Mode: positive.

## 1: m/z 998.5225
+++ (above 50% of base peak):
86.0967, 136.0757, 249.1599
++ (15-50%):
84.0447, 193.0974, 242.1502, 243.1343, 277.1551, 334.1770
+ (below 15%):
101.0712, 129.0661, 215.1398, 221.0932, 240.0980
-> C48H72N9O14+; most likely C48H71N9O14 as [M+H]+. No structure assigned. Estimated probability 0.88. Elutes at 6.7 min.

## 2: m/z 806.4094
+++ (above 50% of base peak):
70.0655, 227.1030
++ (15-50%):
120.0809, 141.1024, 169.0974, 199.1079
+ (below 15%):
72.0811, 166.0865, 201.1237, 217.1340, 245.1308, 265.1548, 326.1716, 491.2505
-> [M+H]+ of C41H55N7O10; a weak lead is CC(N)C(=O)N1CCCC1C(=O)NC(Cc1ccccc1)C(=O)N1CCCC1C(=O)NC(CCC(=O)O)C(=O)NC(C(=O)NC(Cc1ccccc1)C(=O)O)C(C)C or something close to it. Class: Carboxylic acids and derivatives. Estimated probability 0.69. Elutes at 6.8 min.
Possible structures for C41H55N7O10 [M+H]+ (probability): CC(N)C(=O)N1CCCC1C(=O)NC(Cc1ccccc1)C(=O)N1CCCC1C(=O)NC(CCC(=O)O)C(=O)NC(C(=O)NC(Cc1ccccc1)C(=O)O)C(C)C 0.69; not listed 0.31

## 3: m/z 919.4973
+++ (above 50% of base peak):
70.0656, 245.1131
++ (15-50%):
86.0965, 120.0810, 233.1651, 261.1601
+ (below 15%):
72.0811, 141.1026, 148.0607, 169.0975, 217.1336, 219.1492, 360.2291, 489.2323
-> Small ions: 169.0975 C8H13N2O2+, 120.0810 C8H10N+, 86.0965 C5H12N+, 72.0811 C4H10N+, 70.0656 C4H8N+. Formula: undetermined. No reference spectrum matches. Elutes at 6.8 min.

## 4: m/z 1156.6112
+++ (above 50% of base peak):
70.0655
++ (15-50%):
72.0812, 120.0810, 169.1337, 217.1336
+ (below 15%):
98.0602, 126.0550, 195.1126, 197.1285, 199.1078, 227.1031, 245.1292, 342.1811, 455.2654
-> Small ions: 169.1337 C9H17N2O+, 120.0810 C8H10N+, 98.0602 C5H8NO+, 72.0812 C4H10N+, 70.0655 C4H8N+. Formula: undetermined. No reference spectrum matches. Elutes at 6.9 min.

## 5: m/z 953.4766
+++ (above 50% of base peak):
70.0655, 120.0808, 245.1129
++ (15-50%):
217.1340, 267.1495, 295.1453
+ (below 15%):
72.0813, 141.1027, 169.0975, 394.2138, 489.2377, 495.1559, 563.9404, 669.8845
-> Small ions: 169.0975 C8H13N2O2+, 141.1027 C7H13N2O+, 120.0808 C8H10N+, 72.0813 C4H10N+, 70.0655 C4H8N+. Formula: undetermined. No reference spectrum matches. Elutes at 7.0 min.

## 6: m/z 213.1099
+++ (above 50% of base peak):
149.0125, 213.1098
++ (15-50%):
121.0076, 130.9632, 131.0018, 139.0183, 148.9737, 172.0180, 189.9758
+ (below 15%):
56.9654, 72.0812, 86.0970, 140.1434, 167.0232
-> Composition C9H18NaO4+; not identified further. This ion alone may not settle the call. Some main peaks are unassigned, so the spectrum may be mixed. Elutes at 7.1 min.

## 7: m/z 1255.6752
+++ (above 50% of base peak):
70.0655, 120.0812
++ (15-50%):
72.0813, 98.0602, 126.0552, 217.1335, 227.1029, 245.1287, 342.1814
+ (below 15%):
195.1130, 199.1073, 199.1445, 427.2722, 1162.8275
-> Small ions: 126.0552 C6H8NO2+, 120.0812 C8H10N+, 98.0602 C5H8NO+, 72.0813 C4H10N+, 70.0655 C4H8N+. Formula: undetermined. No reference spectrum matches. Elutes at 7.2 min.

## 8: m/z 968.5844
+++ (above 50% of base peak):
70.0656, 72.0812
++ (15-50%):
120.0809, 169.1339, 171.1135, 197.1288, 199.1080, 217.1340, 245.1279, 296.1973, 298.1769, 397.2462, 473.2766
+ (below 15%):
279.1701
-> [M+H]+ of C49H77N9O11; a weak lead is CC(C)CC(NC(=O)C(Cc1ccccc1)NC(=O)C1CCCN1C(=O)C1CCCN1C(=O)C(NC(=O)C(NC(=O)C(NC(=O)C1CCCN1C(=O)C(N)C(C)O)C(C)C)C(C)C)C(C)C)C(=O)O or something close to it. Class: Polypeptides. Estimated probability 0.50. Elutes at 7.3 min.
Possible structures for C49H77N9O11 [M+H]+ (probability): CC(C)CC(NC(=O)C(Cc1ccccc1)NC(=O)C1CCCN1C(=O)C1CCCN1C(=O)C(NC(=O)C(NC(=O)C(NC(=O)C1CCCN1C(=O)C(N)C(C)O)C(C)C)C(C)C)C(C)C)C(=O)O 0.15; not listed 0.85

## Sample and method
Organism: Bacteroides thetaiotaomicron
Mass spectrometer: Q Exactive
Strain: VPI-5482
Extract: C18 SPE, methanol-water (1:1)
Treatment: Cheese extract
Time: 0 h
Medium: PSB
Method: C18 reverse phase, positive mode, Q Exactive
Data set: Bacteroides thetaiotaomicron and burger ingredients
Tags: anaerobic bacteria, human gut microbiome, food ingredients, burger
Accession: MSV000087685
